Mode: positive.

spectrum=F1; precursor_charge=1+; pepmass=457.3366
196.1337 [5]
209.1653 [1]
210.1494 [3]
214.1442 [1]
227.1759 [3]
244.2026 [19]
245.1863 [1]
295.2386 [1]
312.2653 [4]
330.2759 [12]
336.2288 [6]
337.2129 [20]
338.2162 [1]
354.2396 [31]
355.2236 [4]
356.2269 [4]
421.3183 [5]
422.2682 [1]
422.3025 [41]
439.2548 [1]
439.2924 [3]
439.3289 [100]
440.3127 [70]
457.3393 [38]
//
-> Ion C23H45N4O5+, likely [M+H]+ of C23H44N4O5; structure open. Retention time: 2052 s.
Annotated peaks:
196.1337 C11H18NO2+
244.2026 C12H26N3O2+
312.2653 C17H34N3O2+
330.2759 C17H36N3O3+
354.2396 C18H32N3O4+
355.2236 C18H31N2O5+
421.3183 C23H41N4O3+
422.3025 C23H40N3O4+
439.3289 C23H43N4O4+
440.3127 C23H42N3O5+
457.3393 C23H45N4O5+ precursor

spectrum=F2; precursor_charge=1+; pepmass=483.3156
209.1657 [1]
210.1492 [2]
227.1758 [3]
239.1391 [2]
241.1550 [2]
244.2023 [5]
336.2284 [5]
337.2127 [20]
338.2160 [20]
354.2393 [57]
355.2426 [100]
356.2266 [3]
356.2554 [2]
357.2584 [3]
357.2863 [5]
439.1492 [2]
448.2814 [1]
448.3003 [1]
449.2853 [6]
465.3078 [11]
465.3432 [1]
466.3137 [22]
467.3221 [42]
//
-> Composition C24H43N4O6+; not identified further. A better scan would help confirm this. Retention time: 2067 s.

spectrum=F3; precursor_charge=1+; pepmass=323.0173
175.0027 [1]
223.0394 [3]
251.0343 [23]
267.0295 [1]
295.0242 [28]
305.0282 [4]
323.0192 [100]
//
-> Precursor loses CO to 295.0242. Candidate ion formulas, none certain: C9H11N2O9S+ (87% of fragment height); C11H8N4O6P+ (87% of fragment height). Retention time: 2091 s.

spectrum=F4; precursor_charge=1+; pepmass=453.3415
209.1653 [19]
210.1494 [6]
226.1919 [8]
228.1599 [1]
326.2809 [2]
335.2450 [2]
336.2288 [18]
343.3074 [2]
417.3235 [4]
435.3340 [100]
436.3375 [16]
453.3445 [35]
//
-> [M+H]+ of C24H44N4O4; best candidate, uncertain: O=C1CCCCC(=O)NCCCCCCNC(=O)CCCCC(=O)NCCCCCCN1. Class: Lactams. Retention time: 2098 s.
Annotated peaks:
209.1653 C12H21N2O+
210.1494 C12H20NO2+
226.1919 C12H24N3O+
336.2288 C18H30N3O3+
417.3235 C24H41N4O2+
435.3340 C24H43N4O3+
453.3445 C24H45N4O4+ precursor
Possible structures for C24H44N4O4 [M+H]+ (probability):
O=C1CCCCC(=O)NCCCCCCNC(=O)CCCCC(=O)NCCCCCCN1, p=65%
O=C1CCCCCNC(=O)CCCCCNC(=O)CCCCCNC(=O)CCCCCN1, p=8%
other, p=27%

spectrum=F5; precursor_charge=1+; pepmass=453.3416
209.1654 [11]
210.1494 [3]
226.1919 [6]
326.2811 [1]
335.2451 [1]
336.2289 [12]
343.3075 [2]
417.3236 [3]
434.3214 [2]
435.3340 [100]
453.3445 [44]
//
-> [M+H]+ of C24H44N4O4; best candidate, uncertain: O=C1CCCCC(=O)NCCCCCCNC(=O)CCCCC(=O)NCCCCCCN1. Class: Lactams. Retention time: 2130 s.
Annotated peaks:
209.1654 C12H21N2O+
226.1919 C12H24N3O+
336.2289 C18H30N3O3+
435.3340 C24H43N4O3+
453.3445 C24H45N4O4+ precursor
Possible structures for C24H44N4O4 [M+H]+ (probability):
O=C1CCCCC(=O)NCCCCCCNC(=O)CCCCC(=O)NCCCCCCN1, p=64%
O=C1CCCCCNC(=O)CCCCCNC(=O)CCCCCNC(=O)CCCCCN1, p=8%
other, p=28%

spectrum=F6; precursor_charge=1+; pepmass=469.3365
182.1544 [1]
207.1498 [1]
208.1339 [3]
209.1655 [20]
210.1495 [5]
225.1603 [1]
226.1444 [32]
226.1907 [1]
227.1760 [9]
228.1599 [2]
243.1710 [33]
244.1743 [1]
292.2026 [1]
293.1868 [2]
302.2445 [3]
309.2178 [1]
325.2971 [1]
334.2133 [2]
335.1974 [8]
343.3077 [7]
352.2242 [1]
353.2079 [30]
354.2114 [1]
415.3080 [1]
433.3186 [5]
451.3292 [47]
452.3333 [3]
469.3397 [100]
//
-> Ion C24H45N4O5+, likely [M+H]+ of C24H44N4O5; structure open. Retention time: 2131 s.
Annotated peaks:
208.1339 C12H18NO2+
209.1655 C12H21N2O+
210.1495 C12H20NO2+
226.1444 C12H20NO3+
227.1760 C12H23N2O2+
228.1599 C12H22NO3+
243.1710 C12H23N2O3+
293.1868 C16H25N2O3+
302.2445 C15H32N3O3+
343.3077 C18H39N4O2+
353.2079 C18H29N2O5+
433.3186 C24H41N4O3+
451.3292 C24H43N4O4+
469.3397 C24H45N4O5+ precursor
Possible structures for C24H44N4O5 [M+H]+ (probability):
O=C1CCCCC(=O)NCCCCCCNC(=O)CC(O)CCC(=O)NCCCCCCN1 (in silico), p=9%
O=C1CCCCC(=O)NCCCCCCNC(=O)C(O)CCCC(=O)NCCCCCCN1 (in silico), p=3%
O=C1CCCCC(=O)NCCCCC(O)CNC(=O)CCCCC(=O)NCCCCCCN1 (in silico), p=3%
other, p=85%

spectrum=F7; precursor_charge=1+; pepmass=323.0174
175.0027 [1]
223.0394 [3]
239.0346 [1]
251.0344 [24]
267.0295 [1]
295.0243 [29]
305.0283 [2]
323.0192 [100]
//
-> Precursor loses CO to 295.0243. Candidate ion formulas, none certain: C9H11N2O9S+ (92% of fragment height). Retention time: 2153 s.

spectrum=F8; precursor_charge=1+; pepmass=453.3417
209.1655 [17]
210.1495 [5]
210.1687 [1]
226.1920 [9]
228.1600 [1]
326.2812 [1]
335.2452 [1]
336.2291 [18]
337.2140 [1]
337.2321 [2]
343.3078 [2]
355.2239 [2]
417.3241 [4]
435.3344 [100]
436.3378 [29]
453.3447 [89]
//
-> [M+H]+ of C24H44N4O4; best candidate, uncertain: O=C1CCCCC(=O)NCCCCCCNC(=O)CCCCC(=O)NCCCCCCN1. Retention time: 2163 s.
Annotated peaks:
209.1655 C12H21N2O+
210.1495 C12H20NO2+
226.1920 C12H24N3O+
336.2291 C18H30N3O3+
435.3344 C24H43N4O3+
453.3447 C24H45N4O4+ precursor
Possible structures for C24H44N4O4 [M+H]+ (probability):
O=C1CCCCC(=O)NCCCCCCNC(=O)CCCCC(=O)NCCCCCCN1, p=65%
O=C1CCCCCNC(=O)CCCCCNC(=O)CCCCCNC(=O)CCCCCN1, p=8%
other, p=27%

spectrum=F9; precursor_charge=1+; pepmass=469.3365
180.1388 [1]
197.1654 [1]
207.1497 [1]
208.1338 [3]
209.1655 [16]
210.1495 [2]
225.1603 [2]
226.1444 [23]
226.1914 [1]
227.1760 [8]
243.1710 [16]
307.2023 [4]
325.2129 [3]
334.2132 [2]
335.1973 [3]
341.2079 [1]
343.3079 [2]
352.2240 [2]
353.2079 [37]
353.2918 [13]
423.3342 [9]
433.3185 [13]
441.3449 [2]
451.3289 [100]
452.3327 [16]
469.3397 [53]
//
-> Ion C24H45N4O5+, likely [M+H]+ of C24H44N4O5; structure open. Retention time: 2164 s.
Annotated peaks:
209.1655 C12H21N2O+
226.1444 C12H20NO3+
227.1760 C12H23N2O2+
243.1710 C12H23N2O3+
307.2023 C17H27N2O3+
353.2079 C18H29N2O5+
353.2918 C19H37N4O2+
423.3342 C23H43N4O3+
433.3185 C24H41N4O3+
451.3289 C24H43N4O4+
469.3397 C24H45N4O5+ precursor
Possible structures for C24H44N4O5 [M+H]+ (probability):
O=C1CCCCC(=O)NCCCCCCNC(=O)CC(O)CCC(=O)NCCCCCCN1 (in silico), p=9%
O=C1CCCCC(=O)NCCCCCCNC(=O)C(O)CCCC(=O)NCCCCCCN1 (in silico), p=3%
O=C1CCCCC(=O)NCCCCC(O)CNC(=O)CCCCC(=O)NCCCCCCN1 (in silico), p=3%
other, p=85%

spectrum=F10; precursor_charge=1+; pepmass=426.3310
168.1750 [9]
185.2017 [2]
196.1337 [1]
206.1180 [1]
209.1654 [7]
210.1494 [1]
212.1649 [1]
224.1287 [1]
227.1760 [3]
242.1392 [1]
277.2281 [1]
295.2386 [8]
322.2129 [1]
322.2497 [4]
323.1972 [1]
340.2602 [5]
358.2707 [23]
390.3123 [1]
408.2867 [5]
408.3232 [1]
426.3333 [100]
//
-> Precursor loses C5H8 to 358.2707. Candidate ion formulas, none certain: C23H44N3O4+ (90% of fragment height). Top candidate: [M+H]+ of C23H43N3O4. Under C23H44N3O4+: fragment formulas: 408.3232 C23H42N3O3+, 358.2707 C18H36N3O4+, 340.2602 C18H34N3O3+, 322.2497 C18H32N3O2+, 295.2386 C17H31N2O2+, 242.1392 C12H20NO4+, 227.1760 C12H23N2O2+, 210.1494 C12H20NO2+, 209.1654 C12H21N2O+, 196.1337 C11H18NO2+, 185.2017 C11H25N2+, 168.1750 C11H22N+. Retention time: 2166 s.

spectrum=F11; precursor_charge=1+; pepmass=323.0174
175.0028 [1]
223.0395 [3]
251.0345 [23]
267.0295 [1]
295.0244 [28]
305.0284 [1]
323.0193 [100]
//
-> Precursor loses CO to 295.0244. Candidate ion formulas, none certain: C9H11N2O9S+ (93% of fragment height); C11H8N4O6P+ (93% of fragment height). Retention time: 2187 s.

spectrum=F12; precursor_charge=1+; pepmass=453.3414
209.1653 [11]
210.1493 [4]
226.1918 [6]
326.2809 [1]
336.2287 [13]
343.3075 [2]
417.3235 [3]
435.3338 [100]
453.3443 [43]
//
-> [M+H]+ of C24H44N4O4; best candidate, uncertain: O=C1CCCCC(=O)NCCCCCCNC(=O)CCCCC(=O)NCCCCCCN1. Class: Lactams. Retention time: 2195 s.
Annotated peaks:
209.1653 C12H21N2O+
226.1918 C12H24N3O+
336.2287 C18H30N3O3+
435.3338 C24H43N4O3+
453.3443 C24H45N4O4+ precursor
Possible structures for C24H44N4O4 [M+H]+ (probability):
O=C1CCCCC(=O)NCCCCCCNC(=O)CCCCC(=O)NCCCCCCN1, p=64%
O=C1CCCCCNC(=O)CCCCCNC(=O)CCCCCNC(=O)CCCCCN1, p=8%
other, p=28%

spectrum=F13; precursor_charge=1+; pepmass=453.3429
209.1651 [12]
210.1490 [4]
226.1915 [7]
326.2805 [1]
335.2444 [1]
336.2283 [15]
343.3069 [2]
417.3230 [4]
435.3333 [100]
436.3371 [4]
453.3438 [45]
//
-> [M+H]+ of C24H44N4O4; best candidate, uncertain: O=C1CCCCC(=O)NCCCCCCNC(=O)CCCCC(=O)NCCCCCCN1. Class: Lactams. Retention time: 2228 s.
Annotated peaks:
209.1651 C12H21N2O+
210.1490 C12H20NO2+
226.1915 C12H24N3O+
336.2283 C18H30N3O3+
435.3333 C24H43N4O3+
453.3438 C24H45N4O4+ precursor
Possible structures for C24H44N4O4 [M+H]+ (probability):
O=C1CCCCC(=O)NCCCCCCNC(=O)CCCCC(=O)NCCCCCCN1, p=65%
O=C1CCCCCNC(=O)CCCCCNC(=O)CCCCCNC(=O)CCCCCN1, p=8%
other, p=27%

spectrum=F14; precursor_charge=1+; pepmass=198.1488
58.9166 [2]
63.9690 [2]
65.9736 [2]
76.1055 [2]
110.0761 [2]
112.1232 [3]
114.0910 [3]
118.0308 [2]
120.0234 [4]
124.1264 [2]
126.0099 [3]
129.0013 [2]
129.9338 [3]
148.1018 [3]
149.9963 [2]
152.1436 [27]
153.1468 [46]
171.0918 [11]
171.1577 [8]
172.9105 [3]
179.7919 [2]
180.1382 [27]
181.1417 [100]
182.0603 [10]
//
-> Ion C11H20NO2+, likely [M+H]+ of C11H19NO2; structure open. Much of the strong signal is not assigned to this ion. Retention time: 2232 s.

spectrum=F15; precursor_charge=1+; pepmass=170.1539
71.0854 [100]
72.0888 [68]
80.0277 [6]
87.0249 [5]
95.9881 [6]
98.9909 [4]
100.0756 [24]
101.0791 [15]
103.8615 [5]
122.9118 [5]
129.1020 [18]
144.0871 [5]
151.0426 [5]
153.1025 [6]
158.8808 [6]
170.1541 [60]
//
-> Ion C10H20NO+, likely [M+H]+ of C10H19NO; structure open. Retention time: 2235 s.
Annotated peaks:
71.0854 C5H11+
100.0756 C5H10NO+
170.1541 C10H20NO+ precursor

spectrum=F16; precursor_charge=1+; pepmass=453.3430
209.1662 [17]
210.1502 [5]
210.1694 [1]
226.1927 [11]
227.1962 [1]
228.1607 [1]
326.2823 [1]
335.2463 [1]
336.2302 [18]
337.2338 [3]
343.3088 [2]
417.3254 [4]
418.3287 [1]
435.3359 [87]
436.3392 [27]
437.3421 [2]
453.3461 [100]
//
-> [M+H]+ of C24H44N4O4; best candidate, uncertain: O=C1CCCCC(=O)NCCCCCCNC(=O)CCCCC(=O)NCCCCCCN1. Class: Lactams. Retention time: 2261 s.
Annotated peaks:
209.1662 C12H21N2O+
210.1502 C12H20NO2+
435.3359 C24H43N4O3+
453.3461 C24H45N4O4+ precursor
Possible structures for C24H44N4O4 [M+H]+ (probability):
O=C1CCCCC(=O)NCCCCCCNC(=O)CCCCC(=O)NCCCCCCN1, p=65%
O=C1CCCCCNC(=O)CCCCCNC(=O)CCCCCNC(=O)CCCCCN1, p=8%
other, p=27%

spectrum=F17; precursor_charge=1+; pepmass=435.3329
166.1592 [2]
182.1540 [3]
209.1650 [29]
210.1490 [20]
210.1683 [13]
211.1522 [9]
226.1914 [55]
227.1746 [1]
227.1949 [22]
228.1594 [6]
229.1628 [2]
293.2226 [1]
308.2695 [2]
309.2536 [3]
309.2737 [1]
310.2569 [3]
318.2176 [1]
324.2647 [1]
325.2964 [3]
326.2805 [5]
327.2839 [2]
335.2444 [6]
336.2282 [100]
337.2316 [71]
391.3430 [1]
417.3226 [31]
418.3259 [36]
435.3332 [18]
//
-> Ion formula probably C24H43N4O3+. Retention time: 2267 s.
Annotated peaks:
209.1650 C12H21N2O+
210.1490 C12H20NO2+
226.1914 C12H24N3O+
228.1594 C12H22NO3+
326.2805 C18H36N3O2+
335.2444 C18H31N4O2+
336.2282 C18H30N3O3+
417.3226 C24H41N4O2+
435.3332 C24H43N4O3+ precursor

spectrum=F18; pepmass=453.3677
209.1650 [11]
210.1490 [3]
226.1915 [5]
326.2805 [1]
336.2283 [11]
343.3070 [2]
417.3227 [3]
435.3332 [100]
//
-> Candidate ion formulas, none certain: C26H49N2O4+ (100% of fragment height). Top candidate: [M+H]+ of C26H48N2O4. Retention time: 2275 s.

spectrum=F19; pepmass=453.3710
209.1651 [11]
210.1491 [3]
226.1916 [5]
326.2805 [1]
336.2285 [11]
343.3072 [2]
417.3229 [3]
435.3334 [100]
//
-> Candidate ion formulas, none certain: C26H49N2O4+ (100% of fragment height). Retention time: 2284 s.

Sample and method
Source given for the study: environmental samples
Acquired on: LTQ Orbitrap Velos Pro
Preparation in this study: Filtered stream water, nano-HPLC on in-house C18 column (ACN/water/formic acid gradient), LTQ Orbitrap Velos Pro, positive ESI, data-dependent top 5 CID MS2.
Setting: Alex Branch stream
Treatment: DBNPA biocide
Microcosm type: abiotic
Health: hydraulic fracturing impacted
Material: stream water
Time: day 0
Study: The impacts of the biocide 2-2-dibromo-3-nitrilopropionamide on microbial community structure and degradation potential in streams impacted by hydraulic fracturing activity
Keywords: DBNPA, small molecule, bromine, stream water, fracking, metabolite
MassIVE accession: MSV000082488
